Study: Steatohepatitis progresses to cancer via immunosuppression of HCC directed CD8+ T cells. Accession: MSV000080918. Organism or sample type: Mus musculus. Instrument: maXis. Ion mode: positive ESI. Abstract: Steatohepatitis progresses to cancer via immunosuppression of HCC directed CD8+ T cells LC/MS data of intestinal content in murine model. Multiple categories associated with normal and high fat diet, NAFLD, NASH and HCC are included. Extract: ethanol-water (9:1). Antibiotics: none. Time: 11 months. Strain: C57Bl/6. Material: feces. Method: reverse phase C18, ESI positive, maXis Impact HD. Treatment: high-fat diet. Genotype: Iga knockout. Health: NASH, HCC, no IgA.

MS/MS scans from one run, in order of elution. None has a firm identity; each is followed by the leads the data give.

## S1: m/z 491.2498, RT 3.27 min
S 25-100%	491.247 [C24H35N4O7+ (precursor)] 229.154 [C11H21N2O3+] 120.079
M 5-25%	488.789 488.268 360.159 [C23H22NO3+ (CH13N3O4 lost)] 263.103 235.108 [C12H15N2O3+] 231.173 [C16H23O+] 230.157 228.135 201.120 200.140 183.149 [C10H19N2O+] 136.074 86.094
W 0-5%	489.263 263.139 [C14H19N2O3+] 219.152 183.113 [C9H15N2O2+] 130.064 [C9H8N+] 88.036
ID: Likely formula C24H34N4O7 ([M+H]+, ion C24H35N4O7+).
Chance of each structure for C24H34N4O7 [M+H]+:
  0.12 CCC(C)C(NC(=O)C1CCCN1C(=O)C(Cc1ccccc1)NC(=O)C(N)CC(=O)O)C(=O)O (in silico)
  0.03 CC(C)CC(NC(=O)C1CCCN1C(=O)C(Cc1ccccc1)NC(=O)C(N)CC(=O)O)C(=O)O (in silico)
  0.85 something else

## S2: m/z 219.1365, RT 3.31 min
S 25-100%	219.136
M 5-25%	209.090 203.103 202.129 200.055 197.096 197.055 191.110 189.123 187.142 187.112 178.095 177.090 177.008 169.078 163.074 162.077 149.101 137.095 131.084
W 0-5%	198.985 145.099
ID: The ion is C14H19O2+. This scan alone may not settle the call.

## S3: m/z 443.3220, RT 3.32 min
S 25-100%	443.323 [C22H43N4O5+ (precursor)] 441.304 326.241 [C17H32N3O3+ (C5H11NO2 lost)] 245.185 [C12H25N2O3+ (C10H18N2O2 lost)] 231.171 [C11H23N2O3+] 217.154 [C10H21N2O3+] 213.159 [C11H21N2O2+] 185.163 [C10H21N2O+] 86.093
M 5-25%	441.247 441.209 440.738 344.251 [C17H34N3O4+ (C5H9NO lost)] 327.248 326.182 [C16H26N2O5+•] 312.226 [C16H30N3O3+ (C6H13NO2 lost)] 232.180 [C14H22N3+] 229.153 [C11H21N2O3+] 227.176 215.141 199.182 136.075 [C8H10NO+]
ID: Likely formula C22H42N4O5 ([M+H]+, ion C22H43N4O5+).

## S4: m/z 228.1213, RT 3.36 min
S 25-100%	228.121 [C11H18NO4+ (precursor)] 182.118 [C10H16NO2+ (CH2O2 lost)]
M 5-25%	224.098 221.168 213.153 203.967 183.119 169.118 162.993 160.025 149.008 140.105 140.083 140.070 [C7H10NO2+ (C4H8O2 lost)] 135.074 127.112 115.954 114.055 [C5H8NO2+ (C6H10O2 lost)] 89.061 85.024 84.956
W 0-5%	155.110
ID: Likely formula C11H17NO4 ([M+H]+, ion C11H18NO4+). This scan alone may not settle the call.
Chance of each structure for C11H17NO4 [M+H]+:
  0.12 2-(2,6-dioxopiperidin-1-yl)-4-methylpentanoic acid, CC(C)CC(C(=O)O)N1C(=O)CCCC1=O
  0.11 2-(2,6-dioxopiperidin-1-yl)-3-methylpentanoic acid, CCC(C)C(C(=O)O)N1C(=O)CCCC1=O
  0.06 2-(2,6-dioxopiperidin-1-yl)hexanoic acid, CCCCC(C(=O)O)N1C(=O)CCCC1=O
  0.71 something else

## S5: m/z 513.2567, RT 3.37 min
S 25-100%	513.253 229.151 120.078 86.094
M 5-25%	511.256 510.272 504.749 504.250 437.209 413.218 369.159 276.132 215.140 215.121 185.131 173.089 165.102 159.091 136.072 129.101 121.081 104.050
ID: Fragments with one fitting formula: 159.091 C10H11N2+, 104.050 C7H6N+. Often a marker: 159.091 (tryptophan immonium); isomers are possible. No formula scored well. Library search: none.

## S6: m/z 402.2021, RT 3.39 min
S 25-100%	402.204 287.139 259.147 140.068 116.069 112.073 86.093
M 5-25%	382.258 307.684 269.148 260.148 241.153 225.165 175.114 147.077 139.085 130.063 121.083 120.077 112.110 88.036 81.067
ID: Likely formula C21H27N3O5 ([M+H]+, ion C21H28N3O5+).

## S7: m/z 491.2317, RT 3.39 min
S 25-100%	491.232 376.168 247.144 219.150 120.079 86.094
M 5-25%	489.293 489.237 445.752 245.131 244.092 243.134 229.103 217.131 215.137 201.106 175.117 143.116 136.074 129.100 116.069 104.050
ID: Likely formula C24H34N4O5S ([M+H]+, ion C24H35N4O5S+).

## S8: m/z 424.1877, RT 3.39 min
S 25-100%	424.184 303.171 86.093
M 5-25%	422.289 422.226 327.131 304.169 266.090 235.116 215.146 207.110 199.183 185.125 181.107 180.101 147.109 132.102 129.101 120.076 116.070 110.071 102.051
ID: Fragments with one fitting formula: 132.102 C6H14NO2+, 116.070 C5H10NO2+, 110.071 C5H8N3+. Often a marker: 110.071 (histidine immonium); isomers are possible. No formula scored well. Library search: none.

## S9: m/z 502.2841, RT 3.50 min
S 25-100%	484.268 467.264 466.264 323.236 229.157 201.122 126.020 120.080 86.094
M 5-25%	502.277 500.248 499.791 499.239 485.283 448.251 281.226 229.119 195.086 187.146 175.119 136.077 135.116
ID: Likely formula C25H43NO7S ([M+H]+, ion C25H44NO7S+).

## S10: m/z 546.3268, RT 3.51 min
S 25-100%	229.154 [C11H21N2O3+]
M 5-25%	546.329 [C28H44N5O6+ (precursor)] 544.803 544.311 543.800 543.317 318.189 230.158 219.114 215.138 [C10H19N2O3+] 191.118 [C11H15N2O+] 187.107 [C8H15N2O3+] 159.089 120.078 110.070 [C5H8N3+] 86.093
W 0-5%	243.115 [C19H15+] 199.177 175.113 136.071 [C3H10N3O3+] 129.100 101.068
ID: Likely formula C28H43N5O6 ([M+H]+, ion C28H44N5O6+). This scan alone may not settle the call.

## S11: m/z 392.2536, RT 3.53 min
S 25-100%	392.255 [C21H34N3O4+ (precursor)] 261.160 [C15H21N2O2+ (C6H13NO2 lost)] 233.163 [C14H21N2O+ (C7H13NO3 lost)] 213.126 [C15H17O+ (C6H17N3O3 lost)] 120.078 86.092
M 5-25%	390.445 390.175 370.201 308.171 [C16H24N2O4+•] 279.173 [C20H23O+ (CH11N3O3 lost)] 274.134 263.131 [C18H17NO+•] 262.168 [C15H22N2O2+•] 245.129 242.159 233.133 146.095 130.066 [C9H8N+] 128.106 [C7H14NO+] 116.066 84.078
ID: Likely formula C21H33N3O4 ([M+H]+, ion C21H34N3O4+).
Chance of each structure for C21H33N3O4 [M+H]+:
  0.07 Ile-Phe-Ile, CCC(C)C(N)C(=O)NC(Cc1ccccc1)C(=O)NC(C(=O)O)C(C)CC
  0.06 Phe-Ile-Leu, CCC(C)C(NC(=O)C(N)Cc1ccccc1)C(=O)NC(CC(C)C)C(=O)O
  0.06 Leu-Phe-Leu, CC(C)CC(N)C(=O)NC(Cc1ccccc1)C(=O)NC(CC(C)C)C(=O)O
  0.05 Leu-Phe-Ile, CCC(C)C(NC(=O)C(Cc1ccccc1)NC(=O)C(N)CC(C)C)C(=O)O
  0.05 Phe-Leu-Leu, CC(C)CC(NC(=O)C(CC(C)C)NC(=O)C(N)Cc1ccccc1)C(=O)O
  0.71 something else

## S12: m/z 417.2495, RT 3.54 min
S 25-100%	417.249 [C22H33N4O4+ (precursor)] 415.291 400.219 [C22H30N3O4+ (NH3 lost)] 286.154 [C16H20N3O2+ (C6H13NO2 lost)] 284.196 [C14H26N3O3+ (C8H7NO lost)] 258.158 [C15H20N3O+ (C7H13NO3 lost)] 245.187 [C15H23N3+•] 227.114 [C11H17NO4+•] 171.110 170.058 [C11H8NO+] 159.091 [C10H11N2+] 143.117 [C7H15N2O+] 120.080 [C8H10N+] 86.094
M 5-25%	269.124 [C11H17N4O4+ (C11H16 lost)] 255.110 242.141 [C15H18N2O+•] 222.146 [C11H18N4O+•] 186.127 [C13H16N+] 129.102 [C6H13N2O+] 110.069 106.060
ID: Likely formula C22H32N4O4 ([M+H]+, ion C22H33N4O4+).
Chance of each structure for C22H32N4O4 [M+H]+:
  0.13 CC(C)CC(NC(=O)C(NC(=O)C(N)Cc1c[nH]c2ccccc12)C(C)C)C(=O)O
  0.12 CCC(C)C(NC(=O)C(Cc1c[nH]c2ccccc12)NC(=O)C(N)C(C)C)C(=O)O
  0.08 CCC(C)C(NC(=O)C(NC(=O)C(N)Cc1c[nH]c2ccccc12)C(C)C)C(=O)O
  0.03 CCCC(NC(=O)C(N)Cc1c[nH]c2ccccc12)C(=O)NC(C(=O)O)C(C)CC (in silico)
  0.64 something else

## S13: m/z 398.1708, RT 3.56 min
S 25-100%	398.170 [C21H24N3O5+ (precursor)] 255.111 [C15H15N2O2+ (C6H9NO3 lost)] 227.117 [C14H15N2O+ (C7H9NO4 lost)]
M 5-25%	284.108 283.106 [C16H15N2O3+ (C5H9NO2 lost)] 228.121 213.122 [C10H17N2O3+ (C11H7NO2 lost)] 209.105 [C14H13N2+ (C7H11NO5 lost)] 158.057 86.094
W 0-5%	396.240 392.435 256.115 251.094 214.126 205.162 171.111 130.063 120.077 [C3H10N3O2+] 118.085 116.068 90.053
ID: Likely formula C21H23N3O5 ([M+H]+, ion C21H24N3O5+).
Chance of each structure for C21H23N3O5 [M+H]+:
  0.21 O=C(Cc1c[nH]c2ccccc12)C(=O)N1CCCC1C(=O)N1CCCC1C(=O)O (in silico)
  0.79 something else

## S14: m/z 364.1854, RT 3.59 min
S 25-100%	364.186 [C18H26N3O5+ (precursor)] 336.191 [C17H26N3O4+ (CO lost)]
M 5-25%	337.191 321.206 320.188 309.206 292.199 [C16H26N3O2+ (C2O3 lost)] 239.139 [C12H19N2O3+ (C6H7NO2 lost)] 223.144 [C12H19N2O2+ (C6H7NO3 lost)] 223.110 [C16H15O+ (C2H11N3O4 lost)] 221.133 211.069 207.111 [C11H15N2O2+ (C7H11NO3 lost)] 193.135 179.113 128.065 110.059 [C6H8NO+] 86.094
W 0-5%	331.187 320.169 203.082 120.081
ID: Best ion formula, uncertain: C18H26N3O5+. This scan alone may not settle the call.

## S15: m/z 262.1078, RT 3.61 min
S 25-100%	216.101 [C13H14NO2+ (CH2O2 lost)]
M 5-25%	245.117 244.115 217.104 198.089 [C13H12NO+ (CH2O2 + H2O lost)] 174.089 172.077 156.080 [C11H10N+ (C3H6O4 lost)] 129.070 [C10H9+ (C4H7NO4 lost)] 123.044 [C7H7O2+ (C7H9NO2 lost)] 112.039 [C5H6NO2+ (C9H10O2 lost)] 107.075 91.053
W 0-5%	252.102 227.107 205.080 202.081 160.070 138.048 131.070 [C6H11O3+ (C8H5NO lost)] 86.974 85.099
ID: Likely formula C14H15NO4 ([M+H]+, ion C14H16NO4+).

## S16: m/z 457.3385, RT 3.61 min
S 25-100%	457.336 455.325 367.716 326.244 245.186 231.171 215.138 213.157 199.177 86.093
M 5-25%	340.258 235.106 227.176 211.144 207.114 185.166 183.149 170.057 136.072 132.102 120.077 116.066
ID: The ion is C23H45N4O5+. This scan alone may not settle the call.

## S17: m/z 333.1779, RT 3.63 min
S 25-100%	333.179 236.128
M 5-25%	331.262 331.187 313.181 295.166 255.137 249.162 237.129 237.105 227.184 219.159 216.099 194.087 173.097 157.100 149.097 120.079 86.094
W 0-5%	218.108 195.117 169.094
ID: Best ion formula, uncertain: C16H26N2NaO4+.

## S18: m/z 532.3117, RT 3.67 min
S 25-100%	532.309 [C27H42N5O6+ (precursor)] 215.138 [C10H19N2O3+] 120.078
M 5-25%	530.300 530.259 529.280 415.238 362.207 [C19H28N3O4+ (C8H14N2O2 lost)] 360.195 [C24H26NO2+ (C3H16N4O4 lost)] 318.180 [C17H24N3O3+] 245.127 [C14H17N2O2+] 217.133 [C13H17N2O+] 216.140 211.144 [C11H19N2O2+] 197.131 [C15H17+] 171.112 [C8H15N2O2+] 159.091 [C10H11N2+] 143.119 136.076 130.065 [C9H8N+] 86.092 84.078
ID: Best ion formula, uncertain: C27H42N5O6+.

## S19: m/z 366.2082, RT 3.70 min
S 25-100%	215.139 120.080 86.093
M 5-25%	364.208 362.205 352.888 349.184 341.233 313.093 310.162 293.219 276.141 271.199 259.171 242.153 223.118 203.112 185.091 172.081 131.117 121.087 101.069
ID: Fragments with one fitting formula: 120.080 C8H10N+. Often a marker: 120.080 (phenylalanine immonium); isomers are possible. No formula scored well. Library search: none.

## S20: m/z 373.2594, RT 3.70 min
S 25-100%	373.259 [C21H33N4O2+ (precursor)] 144.079 [C10H10N+] 86.094
M 5-25%	371.212 355.170 353.157 274.189 [C16H24N3O+ (C5H9NO lost)] 271.203 261.157 [C15H21N2O2+ (C6H12N2 lost)] 243.113 [C14H15N2O2+ (C7H18N2 lost)] 233.165 [C14H21N2O+ (C7H12N2O lost)] 221.097 217.119 [C12H15N3O+•] 215.120 213.156 196.123 195.148 [C11H19N2O+ (C10H14N2O lost)] 161.106 [C10H13N2+] 153.137 [C9H17N2+] 145.088 [C10H11N+•] 129.102 [C6H13N2O+] 120.077
ID: Likely formula C21H32N4O2 ([M+H]+, ion C21H33N4O2+). Likely class: Carboxylic acids and derivatives. This scan alone may not settle the call.

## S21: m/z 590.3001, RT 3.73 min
S 25-100%	590.300 [C29H44N5O6S+ (precursor)] 213.123 [C10H17N2O3+] 120.079 86.093
M 5-25%	588.345 588.230 587.832 584.951 360.188 255.116 254.157 245.093 230.140 215.141 [C15H19O+] 214.124 201.123 [C9H17N2O3+] 200.139 [C9H18N3O2+] 183.149 [C10H19N2O+] 173.130 157.108 [C6H13N4O+] 155.115 116.067
ID: Likely formula C29H43N5O6S ([M+H]+, ion C29H44N5O6S+). This scan alone may not settle the call.
Chance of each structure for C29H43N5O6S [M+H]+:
  0.16 CSCCC(NC(=O)C(N)C(C)C)C(=O)NC(Cc1ccccc1)C(=O)N1CCCC1C(=O)N1CCCC1C(=O)O (in silico)
  0.84 something else

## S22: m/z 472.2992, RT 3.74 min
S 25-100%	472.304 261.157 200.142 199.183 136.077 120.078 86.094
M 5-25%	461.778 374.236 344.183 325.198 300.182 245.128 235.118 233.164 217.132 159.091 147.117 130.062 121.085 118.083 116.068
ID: Fragments with one fitting formula: 159.091 C10H11N2+, 147.117 C11H15+, 121.085 C5H13O3+. Often a marker: 159.091 (tryptophan immonium); isomers are possible. No formula scored well. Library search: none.
